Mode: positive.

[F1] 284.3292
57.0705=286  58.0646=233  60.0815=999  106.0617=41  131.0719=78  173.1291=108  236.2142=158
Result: Likely cetrimonium, CCCCCCCCCCCCCCCC[N+](C)(C)C or a close isomer (C19H42N, [M]+). It comes off at 3.0 min.
Annotated peaks: 60.0815 C3H10N+; 58.0646 C3H8N+; 57.0705 C4H9+
Ranked candidates for C19H42N [M]+: cetrimonium, CCCCCCCCCCCCCCCC[N+](C)(C)C: 86%; none of these: 14%

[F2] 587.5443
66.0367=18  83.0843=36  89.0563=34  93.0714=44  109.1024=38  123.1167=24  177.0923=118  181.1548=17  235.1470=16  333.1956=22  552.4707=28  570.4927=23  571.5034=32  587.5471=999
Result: Tentative composition C36H72N2NaO2+. Another ion of the same compound would help confirm this. It comes off at 3.0 min.

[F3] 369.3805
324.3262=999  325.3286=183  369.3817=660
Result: Likely formula C23H48N2O ([M+H]+, ion C23H49N2O+). This scan alone may not settle the call. It comes off at 3.0 min.
Annotated peaks: 369.3817 C23H49N2O+ (precursor); 324.3262 C21H42NO+ loss of C2H7N
Ranked candidates for C23H48N2O [M+H]+: Stearamidopropyl dimethylamine, CCCCCCCCCCCCCCCCCC(=O)NCCCN(C)C: 40%; N-[3-(dimethylamino)propyl]-16-methylheptadecanamide, CC(C)CCCCCCCCCCCCCCC(=O)NCCCN(C)C: 22%; none of these: 38%

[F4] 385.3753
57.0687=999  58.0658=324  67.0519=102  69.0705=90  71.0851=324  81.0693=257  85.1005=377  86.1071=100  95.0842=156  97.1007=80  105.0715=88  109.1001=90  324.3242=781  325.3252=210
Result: Tentative composition C23H49N2O2+. This scan alone may not settle the call. It comes off at 3.0 min.
Annotated peaks: 324.3242 C21H42NO+ loss of C2H7NO; 109.1001 C8H13+; 97.1007 C7H13+; 95.0842 C7H11+; 85.1005 C6H13+; 81.0693 C6H9+; 71.0851 C5H11+; 69.0705 C5H9+; 58.0658 C3H8N+; 57.0687 C4H9+
Ranked candidates for C23H48N2O2 [M+H]+: N,N-dimethyl-3-(octadecanoylamino)propan-1-amine oxide, CCCCCCCCCCCCCCCCCC(=O)NCCC[N+](C)(C)[O-]: 5%; CC(C)CCCCCCCCCCCCCCC(=O)NCCC[N+](C)(C)[O-]: 4%; N-[3-(2-hydroxyethylamino)propyl]octadecanamide, CCCCCCCCCCCCCCCCCC(=O)NCCCNCCO: 4%; N-[2-(2-hydroxyethylamino)ethyl]nonadecanamide, CCCCCCCCCCCCCCCCCCC(=O)NCCNCCO: 3%; none of these: 84%

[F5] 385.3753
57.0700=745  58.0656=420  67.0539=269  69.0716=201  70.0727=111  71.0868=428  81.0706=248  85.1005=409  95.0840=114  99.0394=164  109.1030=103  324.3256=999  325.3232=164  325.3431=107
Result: Tentative composition C23H49N2O2+. This scan alone may not settle the call. It comes off at 3.1 min.
Annotated peaks: 325.3431 C22H45O+ loss of CH4N2O; 325.3232 C20H41N2O+ loss of C3H8O; 324.3256 C21H42NO+ loss of C2H7NO; 95.0840 C7H11+; 85.1005 C6H13+; 81.0706 C6H9+; 71.0868 C5H11+; 67.0539 C5H7+; 58.0656 C3H8N+; 57.0700 C4H9+
Ranked candidates for C23H48N2O2 [M+H]+: N,N-dimethyl-3-(octadecanoylamino)propan-1-amine oxide, CCCCCCCCCCCCCCCCCC(=O)NCCC[N+](C)(C)[O-]: 5%; CC(C)CCCCCCCCCCCCCCC(=O)NCCC[N+](C)(C)[O-]: 4%; N-[3-(2-hydroxyethylamino)propyl]octadecanamide, CCCCCCCCCCCCCCCCCC(=O)NCCCNCCO: 4%; N-[2-(2-hydroxyethylamino)ethyl]nonadecanamide, CCCCCCCCCCCCCCCCCCC(=O)NCCNCCO: 3%; none of these: 84%

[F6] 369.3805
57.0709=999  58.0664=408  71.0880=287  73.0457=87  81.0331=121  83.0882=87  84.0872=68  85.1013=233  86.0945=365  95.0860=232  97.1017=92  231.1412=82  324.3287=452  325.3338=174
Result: Tentatively Stearamidopropyl dimethylamine, CCCCCCCCCCCCCCCCCC(=O)NCCCN(C)C or a related isomer (C23H48N2O, [M+H]+). This scan alone may not settle the call. It comes off at 3.1 min.
Annotated peaks: 97.1017 C7H13+; 95.0860 C7H11+; 86.0945 C5H12N+; 85.1013 C6H13+; 81.0331 C5H5O+; 58.0664 C3H8N+; 57.0709 C4H9+
Ranked candidates for C23H48N2O [M+H]+: Stearamidopropyl dimethylamine, CCCCCCCCCCCCCCCCCC(=O)NCCCN(C)C: 55%; N-[3-(dimethylamino)propyl]-16-methylheptadecanamide, CC(C)CCCCCCCCCCCCCCC(=O)NCCCN(C)C: 4%; none of these: 41%

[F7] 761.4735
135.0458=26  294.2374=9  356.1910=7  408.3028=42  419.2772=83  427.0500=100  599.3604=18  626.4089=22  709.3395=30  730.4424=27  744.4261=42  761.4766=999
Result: Tentative composition C41H70NaO11+. Another ion of the same compound would help confirm this. It comes off at 3.1 min.

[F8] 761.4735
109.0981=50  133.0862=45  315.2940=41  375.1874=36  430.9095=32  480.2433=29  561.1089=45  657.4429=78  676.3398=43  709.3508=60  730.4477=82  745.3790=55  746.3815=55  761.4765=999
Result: Tentative composition C41H70NaO11+. Another ion of the same compound would help confirm this. It comes off at 3.1 min.

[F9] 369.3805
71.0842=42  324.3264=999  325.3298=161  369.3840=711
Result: Likely Stearamidopropyl dimethylamine, CCCCCCCCCCCCCCCCCC(=O)NCCCN(C)C or a close isomer (C23H48N2O, [M+H]+). It comes off at 3.1 min.
Annotated peaks: 369.3840 C23H49N2O+ (precursor); 324.3264 C21H42NO+ loss of C2H7N; 71.0842 C5H11+
Ranked candidates for C23H48N2O [M+H]+: Stearamidopropyl dimethylamine, CCCCCCCCCCCCCCCCCC(=O)NCCCN(C)C: 76%; N-[3-(dimethylamino)propyl]-16-methylheptadecanamide, CC(C)CCCCCCCCCCCCCCC(=O)NCCCN(C)C: 3%; none of these: 21%

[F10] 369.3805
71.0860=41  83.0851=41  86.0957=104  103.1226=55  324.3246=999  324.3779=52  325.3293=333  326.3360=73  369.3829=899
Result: Likely Stearamidopropyl dimethylamine, CCCCCCCCCCCCCCCCCC(=O)NCCCN(C)C or a close isomer (C23H48N2O, [M+H]+). It comes off at 3.2 min.
Annotated peaks: 369.3829 C23H49N2O+ (precursor); 324.3246 C21H42NO+ loss of C2H7N; 103.1226 C5H15N2+; 86.0957 C5H12N+; 83.0851 C6H11+; 71.0860 C5H11+
Ranked candidates for C23H48N2O [M+H]+: Stearamidopropyl dimethylamine, CCCCCCCCCCCCCCCCCC(=O)NCCCN(C)C: 76%; N-[3-(dimethylamino)propyl]-16-methylheptadecanamide, CC(C)CCCCCCCCCCCCCCC(=O)NCCCN(C)C: 3%; none of these: 21%

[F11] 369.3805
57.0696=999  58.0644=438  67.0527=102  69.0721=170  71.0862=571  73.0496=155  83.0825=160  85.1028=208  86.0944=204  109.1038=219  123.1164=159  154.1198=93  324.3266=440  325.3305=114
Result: Tentatively Stearamidopropyl dimethylamine, CCCCCCCCCCCCCCCCCC(=O)NCCCN(C)C or a related isomer (C23H48N2O, [M+H]+). This scan alone may not settle the call. It comes off at 3.2 min.
Annotated peaks: 324.3266 C21H42NO+ loss of C2H7N; 123.1164 C9H15+; 71.0862 C5H11+; 67.0527 C5H7+; 58.0644 C3H8N+; 57.0696 C4H9+
Ranked candidates for C23H48N2O [M+H]+: Stearamidopropyl dimethylamine, CCCCCCCCCCCCCCCCCC(=O)NCCCN(C)C: 53%; N-[3-(dimethylamino)propyl]-16-methylheptadecanamide, CC(C)CCCCCCCCCCCCCCC(=O)NCCCN(C)C: 4%; none of these: 43%

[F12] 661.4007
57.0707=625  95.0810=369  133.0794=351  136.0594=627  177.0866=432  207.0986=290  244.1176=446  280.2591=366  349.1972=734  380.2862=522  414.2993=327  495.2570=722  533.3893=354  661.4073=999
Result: By mass alone: 57.0707 C4H9+. It comes off at 3.2 min.

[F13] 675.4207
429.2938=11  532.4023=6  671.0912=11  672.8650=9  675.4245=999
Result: Tentative composition C40H60NaO7+. This scan alone may not settle the call. It comes off at 3.2 min.

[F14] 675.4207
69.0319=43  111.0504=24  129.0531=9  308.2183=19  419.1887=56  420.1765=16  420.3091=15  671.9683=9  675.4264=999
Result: Tentative composition C40H60NaO7+. This scan alone may not settle the call. It comes off at 3.2 min.

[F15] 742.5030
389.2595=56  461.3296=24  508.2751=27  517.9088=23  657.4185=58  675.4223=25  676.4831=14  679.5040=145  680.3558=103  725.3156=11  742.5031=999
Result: Tentative composition C40H72NO11+. This scan alone may not settle the call. It comes off at 3.2 min.
Annotated peaks: 742.5031 C40H72NO11+ (precursor); 657.4185 C35H61O11+ loss of C5H11N; 508.2751 C23H42NO11+

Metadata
Organism or sample type: Antarctic bacteria
MS platform: Agilent QTOF
Run details: treatment: sodium nitroprusside (SNP)
Dataset: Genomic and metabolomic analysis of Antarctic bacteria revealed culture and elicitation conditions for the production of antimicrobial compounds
